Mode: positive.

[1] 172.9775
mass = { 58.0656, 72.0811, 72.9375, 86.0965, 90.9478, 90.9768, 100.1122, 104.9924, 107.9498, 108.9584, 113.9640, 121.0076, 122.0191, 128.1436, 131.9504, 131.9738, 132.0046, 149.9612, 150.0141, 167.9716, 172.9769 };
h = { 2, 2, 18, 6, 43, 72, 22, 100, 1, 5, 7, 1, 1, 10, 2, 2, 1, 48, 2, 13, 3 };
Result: Likely inorganic or metal-containing ion. This scan alone may not settle the call. tR 0.6 min.

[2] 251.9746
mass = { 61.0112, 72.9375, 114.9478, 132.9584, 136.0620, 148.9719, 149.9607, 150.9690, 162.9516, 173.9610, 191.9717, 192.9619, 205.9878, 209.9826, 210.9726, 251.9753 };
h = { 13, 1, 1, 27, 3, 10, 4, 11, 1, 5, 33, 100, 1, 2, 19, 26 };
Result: Likely inorganic or metal-containing ion. tR 0.7 min.

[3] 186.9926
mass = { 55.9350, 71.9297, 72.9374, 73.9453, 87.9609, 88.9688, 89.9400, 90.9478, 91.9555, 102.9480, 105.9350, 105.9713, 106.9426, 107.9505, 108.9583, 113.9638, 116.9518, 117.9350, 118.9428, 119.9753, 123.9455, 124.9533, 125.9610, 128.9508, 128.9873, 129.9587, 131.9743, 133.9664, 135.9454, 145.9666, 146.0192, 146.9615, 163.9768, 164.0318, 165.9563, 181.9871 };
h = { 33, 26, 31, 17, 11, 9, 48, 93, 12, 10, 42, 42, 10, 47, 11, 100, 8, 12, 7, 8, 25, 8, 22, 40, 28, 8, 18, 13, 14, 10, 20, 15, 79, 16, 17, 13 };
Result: Likely inorganic or metal-containing ion. tR 0.7 min.

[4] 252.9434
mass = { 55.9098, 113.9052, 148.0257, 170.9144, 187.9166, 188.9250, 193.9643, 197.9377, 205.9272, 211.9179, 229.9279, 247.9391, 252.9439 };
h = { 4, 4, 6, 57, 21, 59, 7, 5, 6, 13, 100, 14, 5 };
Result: Likely inorganic or metal-containing ion. tR 0.8 min.

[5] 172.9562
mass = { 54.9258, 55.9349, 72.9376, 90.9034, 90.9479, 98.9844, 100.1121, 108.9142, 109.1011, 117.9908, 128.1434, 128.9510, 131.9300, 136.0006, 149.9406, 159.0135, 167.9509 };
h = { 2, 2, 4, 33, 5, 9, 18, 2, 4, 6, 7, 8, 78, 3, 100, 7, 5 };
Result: Likely inorganic or metal-containing ion. tR 0.8 min.

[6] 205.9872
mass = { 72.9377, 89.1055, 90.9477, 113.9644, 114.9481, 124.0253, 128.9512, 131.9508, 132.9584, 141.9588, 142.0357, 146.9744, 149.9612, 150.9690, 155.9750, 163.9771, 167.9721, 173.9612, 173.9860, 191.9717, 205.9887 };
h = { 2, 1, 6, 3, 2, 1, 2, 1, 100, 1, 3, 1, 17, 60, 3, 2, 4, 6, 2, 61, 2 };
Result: Likely inorganic or metal-containing ion. tR 0.8 min.

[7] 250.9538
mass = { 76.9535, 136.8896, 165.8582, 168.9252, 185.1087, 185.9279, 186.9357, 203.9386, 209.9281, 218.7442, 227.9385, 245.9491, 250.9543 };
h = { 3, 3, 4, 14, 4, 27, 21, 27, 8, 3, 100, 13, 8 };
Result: Likely inorganic or metal-containing ion. tR 0.9 min.

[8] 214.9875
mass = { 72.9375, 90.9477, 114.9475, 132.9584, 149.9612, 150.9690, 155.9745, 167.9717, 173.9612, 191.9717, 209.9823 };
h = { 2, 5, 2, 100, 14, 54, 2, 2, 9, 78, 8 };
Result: Likely inorganic or metal-containing ion. tR 1.0 min.

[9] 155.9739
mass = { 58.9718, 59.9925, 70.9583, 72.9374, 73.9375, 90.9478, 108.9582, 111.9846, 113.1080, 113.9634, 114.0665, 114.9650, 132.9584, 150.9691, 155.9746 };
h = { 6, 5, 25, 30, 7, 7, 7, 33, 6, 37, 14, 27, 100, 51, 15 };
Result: Likely inorganic or metal-containing ion. tR 1.0 min.

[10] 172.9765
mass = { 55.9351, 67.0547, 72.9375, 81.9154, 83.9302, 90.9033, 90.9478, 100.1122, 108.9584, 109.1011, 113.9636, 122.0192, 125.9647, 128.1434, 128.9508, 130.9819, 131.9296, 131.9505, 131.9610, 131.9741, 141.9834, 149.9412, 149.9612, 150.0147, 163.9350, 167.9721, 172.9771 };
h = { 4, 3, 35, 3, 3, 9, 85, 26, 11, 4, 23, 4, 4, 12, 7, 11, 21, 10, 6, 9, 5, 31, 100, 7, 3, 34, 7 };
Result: Likely inorganic or metal-containing ion. tR 1.0 min.

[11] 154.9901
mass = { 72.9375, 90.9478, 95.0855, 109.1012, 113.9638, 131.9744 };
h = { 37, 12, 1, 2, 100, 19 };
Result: Likely inorganic or metal-containing ion. tR 1.1 min.

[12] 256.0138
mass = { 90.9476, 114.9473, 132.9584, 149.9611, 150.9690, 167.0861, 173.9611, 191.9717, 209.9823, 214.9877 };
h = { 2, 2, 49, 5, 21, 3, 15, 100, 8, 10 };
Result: Likely inorganic or metal-containing ion. tR 1.3 min.

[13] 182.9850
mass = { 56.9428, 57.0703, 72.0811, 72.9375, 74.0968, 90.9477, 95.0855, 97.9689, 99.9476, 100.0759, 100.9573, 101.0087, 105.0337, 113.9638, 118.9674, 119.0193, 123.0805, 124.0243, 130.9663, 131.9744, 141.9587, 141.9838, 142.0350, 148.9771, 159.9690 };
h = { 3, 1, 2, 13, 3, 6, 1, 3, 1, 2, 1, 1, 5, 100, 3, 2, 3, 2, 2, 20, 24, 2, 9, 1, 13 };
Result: Likely inorganic or metal-containing ion. tR 1.4 min.

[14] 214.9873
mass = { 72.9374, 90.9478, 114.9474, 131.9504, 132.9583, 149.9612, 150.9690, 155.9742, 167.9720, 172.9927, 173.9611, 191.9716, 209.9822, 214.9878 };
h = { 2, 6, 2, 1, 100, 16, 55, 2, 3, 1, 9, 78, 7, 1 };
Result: Likely inorganic or metal-containing ion. tR 1.4 min.

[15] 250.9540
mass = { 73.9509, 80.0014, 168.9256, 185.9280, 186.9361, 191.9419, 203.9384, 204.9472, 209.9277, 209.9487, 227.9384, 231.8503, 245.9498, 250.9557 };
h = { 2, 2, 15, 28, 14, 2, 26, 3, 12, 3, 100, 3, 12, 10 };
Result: Likely inorganic or metal-containing ion. tR 1.5 min.

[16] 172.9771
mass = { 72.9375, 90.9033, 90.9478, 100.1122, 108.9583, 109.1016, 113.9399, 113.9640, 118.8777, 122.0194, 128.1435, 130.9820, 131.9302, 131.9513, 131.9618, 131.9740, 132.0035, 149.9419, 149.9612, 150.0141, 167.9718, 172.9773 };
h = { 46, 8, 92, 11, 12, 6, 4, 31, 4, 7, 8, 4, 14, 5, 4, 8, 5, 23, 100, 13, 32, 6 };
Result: Likely inorganic or metal-containing ion. tR 1.6 min.

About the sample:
Organism: Sutterella wadsworthensis
Acquired on: Q Exactive
This injection: material: bacterial culture; medium: PBS 1x enriched with chemical compounds; time: 120 h; setting: anaerobic; extract: methanol-water 4:1; method: reverse phase C18, positive mode, Q Exactive
Title: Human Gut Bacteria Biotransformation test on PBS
